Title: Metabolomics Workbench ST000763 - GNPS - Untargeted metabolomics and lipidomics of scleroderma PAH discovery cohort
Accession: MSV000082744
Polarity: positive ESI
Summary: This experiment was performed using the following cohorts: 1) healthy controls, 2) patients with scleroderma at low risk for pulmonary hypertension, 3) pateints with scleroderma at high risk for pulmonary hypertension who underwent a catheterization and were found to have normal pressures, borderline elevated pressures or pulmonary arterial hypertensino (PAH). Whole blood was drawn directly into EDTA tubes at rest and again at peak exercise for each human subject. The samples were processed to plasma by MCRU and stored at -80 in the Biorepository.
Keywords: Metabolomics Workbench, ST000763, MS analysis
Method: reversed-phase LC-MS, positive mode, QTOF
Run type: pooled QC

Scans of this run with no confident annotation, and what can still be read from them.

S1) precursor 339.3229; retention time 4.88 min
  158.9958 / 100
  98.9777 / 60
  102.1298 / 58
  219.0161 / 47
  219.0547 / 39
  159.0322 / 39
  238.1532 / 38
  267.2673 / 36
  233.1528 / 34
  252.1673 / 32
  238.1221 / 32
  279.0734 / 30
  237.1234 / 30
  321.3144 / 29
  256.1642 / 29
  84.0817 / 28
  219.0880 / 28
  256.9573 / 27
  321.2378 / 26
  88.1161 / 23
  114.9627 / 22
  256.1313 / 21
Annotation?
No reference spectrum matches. No confident formula. Precursor loses H2O to 321.3144. Small ions: 84.0817 C5H10N+. Commonly read as 84.0817 (lysine or pipecolate immonium), though other structures fit.

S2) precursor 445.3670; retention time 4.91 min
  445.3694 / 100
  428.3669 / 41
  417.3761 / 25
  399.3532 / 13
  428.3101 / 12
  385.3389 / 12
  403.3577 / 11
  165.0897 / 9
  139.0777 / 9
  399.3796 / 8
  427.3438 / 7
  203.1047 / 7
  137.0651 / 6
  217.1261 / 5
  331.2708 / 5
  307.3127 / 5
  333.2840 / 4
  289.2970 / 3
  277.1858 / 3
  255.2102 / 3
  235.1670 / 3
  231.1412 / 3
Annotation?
Best ion formula, uncertain: C29H49O3+.

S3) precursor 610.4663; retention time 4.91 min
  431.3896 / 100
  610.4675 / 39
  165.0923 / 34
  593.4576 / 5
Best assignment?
[M+NH4]+ of C35H60O7; a weak lead is Cc1c(C)c2c(c(C)c1OC1OC(CO)C(O)C(O)C1O)CCC(C)(CCCC(C)CCCC(C)CCCC(C)C)O2 or something close to it. Confidence 0.68.
Assigned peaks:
  610.4675 = C35H64NO7+ precursor
  431.3896 = C29H51O2+
Possible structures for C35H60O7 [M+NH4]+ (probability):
  Cc1c(C)c2c(c(C)c1OC1OC(CO)C(O)C(O)C1O)CCC(C)(CCCC(C)CCCC(C)CCCC(C)C)O2 0.68
  Cc1c(C)c2c(c(C)c1OC1OC(C(O)CO)C(O)C1O)CCC(C)(CCCC(C)CCCC(C)CCCC(C)C)O2 0.05
  not listed 0.27

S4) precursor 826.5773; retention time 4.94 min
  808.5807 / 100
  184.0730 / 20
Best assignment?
Best ion formula, uncertain: C46H83NO9P+. What was isolated is the M+2 isotope of that ion.

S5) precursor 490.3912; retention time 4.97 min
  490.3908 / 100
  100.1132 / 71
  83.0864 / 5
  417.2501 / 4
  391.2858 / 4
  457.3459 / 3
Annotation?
Ion C30H52NO4+, likely [M+H]+ of C30H51NO4; structure open. Confidence 0.85.
Assigned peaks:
  490.3908 = C30H52NO4+ precursor
  391.2858 = C24H39O4+ (C6H13N lost)
  100.1132 = C6H14N+
  83.0864 = C6H11+

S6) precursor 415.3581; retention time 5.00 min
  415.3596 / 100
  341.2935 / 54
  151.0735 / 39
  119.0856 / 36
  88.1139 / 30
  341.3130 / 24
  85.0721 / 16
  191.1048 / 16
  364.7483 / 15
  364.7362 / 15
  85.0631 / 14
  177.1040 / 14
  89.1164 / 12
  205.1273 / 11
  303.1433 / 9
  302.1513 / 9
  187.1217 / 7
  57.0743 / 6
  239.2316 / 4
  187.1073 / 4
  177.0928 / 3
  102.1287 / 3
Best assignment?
Best ion formula, uncertain: C28H47O2+. A better scan would help confirm this.

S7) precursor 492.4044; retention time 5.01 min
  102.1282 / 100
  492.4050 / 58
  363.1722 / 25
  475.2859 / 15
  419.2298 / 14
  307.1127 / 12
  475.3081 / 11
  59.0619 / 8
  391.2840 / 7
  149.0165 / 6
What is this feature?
Best ion formula, uncertain: C30H54NO4+. The call may need more than this one scan. Confidence 0.63.
Assigned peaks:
  492.4050 = C30H54NO4+ precursor
  391.2840 = C24H39O4+

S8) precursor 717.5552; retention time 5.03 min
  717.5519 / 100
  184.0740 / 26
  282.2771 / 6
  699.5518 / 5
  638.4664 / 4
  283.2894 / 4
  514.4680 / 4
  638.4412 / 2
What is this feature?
Best ion formula, uncertain: C39H78N2O7P+. Confidence 0.61.
Assigned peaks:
  717.5519 = C39H78N2O7P+ precursor
  638.4664 = C37H67O6P+•
  184.0740 = C5H15NO4P+

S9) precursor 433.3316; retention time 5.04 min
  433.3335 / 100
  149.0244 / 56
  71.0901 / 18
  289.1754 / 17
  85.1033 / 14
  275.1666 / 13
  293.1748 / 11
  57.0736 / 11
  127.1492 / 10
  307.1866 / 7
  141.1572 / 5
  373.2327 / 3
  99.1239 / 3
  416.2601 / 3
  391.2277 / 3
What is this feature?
Composition C27H45O4+; not identified further. A better scan would help confirm this.

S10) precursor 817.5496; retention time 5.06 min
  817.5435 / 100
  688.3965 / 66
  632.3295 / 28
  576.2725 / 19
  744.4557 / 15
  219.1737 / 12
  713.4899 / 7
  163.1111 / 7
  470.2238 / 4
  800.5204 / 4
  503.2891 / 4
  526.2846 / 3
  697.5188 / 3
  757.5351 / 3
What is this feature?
Best ion formula, uncertain: C48H73N4O7+. A better scan would help confirm this. Confidence 0.63.
Assigned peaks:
  817.5435 = C48H73N4O7+ precursor
  800.5204 = C48H70N3O7+ (NH3 lost)
  744.4557 = C44H62N3O7+ (C4H11N lost)
  688.3965 = C40H54N3O7+
  576.2725 = C32H38N3O7+
  219.1737 = C15H23O+
  163.1111 = C11H15O+

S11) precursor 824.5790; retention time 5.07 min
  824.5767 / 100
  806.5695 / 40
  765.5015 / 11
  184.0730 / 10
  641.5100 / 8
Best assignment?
Tentatively the lipid PC 38:5;O (C46H82NO9P, [M+H]+). Confidence 0.59.
Assigned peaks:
  824.5767 = C46H83NO9P+ precursor
  806.5695 = C46H81NO8P+ (H2O lost)
  184.0730 = C5H15NO4P+

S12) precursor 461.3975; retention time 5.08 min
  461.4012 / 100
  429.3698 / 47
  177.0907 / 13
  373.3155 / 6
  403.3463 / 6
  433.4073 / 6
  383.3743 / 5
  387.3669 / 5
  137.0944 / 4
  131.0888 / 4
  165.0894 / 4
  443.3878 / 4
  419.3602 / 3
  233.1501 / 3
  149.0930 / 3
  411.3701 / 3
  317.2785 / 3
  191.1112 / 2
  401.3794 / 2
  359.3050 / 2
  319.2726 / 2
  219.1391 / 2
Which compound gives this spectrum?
Composition C30H53O3+; not identified further. A better scan would help confirm this.

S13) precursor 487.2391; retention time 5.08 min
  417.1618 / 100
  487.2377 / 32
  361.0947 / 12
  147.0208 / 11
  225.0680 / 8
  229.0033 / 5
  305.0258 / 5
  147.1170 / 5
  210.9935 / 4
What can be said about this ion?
Ion C24H41O6P2+, likely [M+H]+ of C24H40O6P2; structure open. Confidence 0.77.
Assigned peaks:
  487.2377 = C24H41O6P2+ precursor
  417.1618 = C19H31O6P2+ (C5H10 lost)
  229.0033 = C5H11O6P2+
  225.0680 = C11H14O3P+
  147.1170 = C11H15+
  147.0208 = C5H8O3P+
Possible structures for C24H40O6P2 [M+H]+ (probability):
  CC(C)(C)COP1OCC2(CO1)COP(Oc1ccc(C(C)(C)C)cc1C(C)(C)C)OC2 (in silico) 0.20
  not listed 0.80

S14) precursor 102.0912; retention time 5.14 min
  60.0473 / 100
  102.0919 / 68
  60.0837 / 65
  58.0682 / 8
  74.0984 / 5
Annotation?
Best ion formula, uncertain: C5H12NO+.

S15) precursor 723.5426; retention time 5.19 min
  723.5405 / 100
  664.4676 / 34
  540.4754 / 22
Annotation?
Tentatively the lipid SM 34:2;O2 (C39H77N2O6P, [M+Na]+). Confidence 0.55.
Assigned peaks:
  723.5405 = C39H77N2NaO6P+ precursor
  664.4676 = C36H68NNaO6P+ (C3H9N lost)
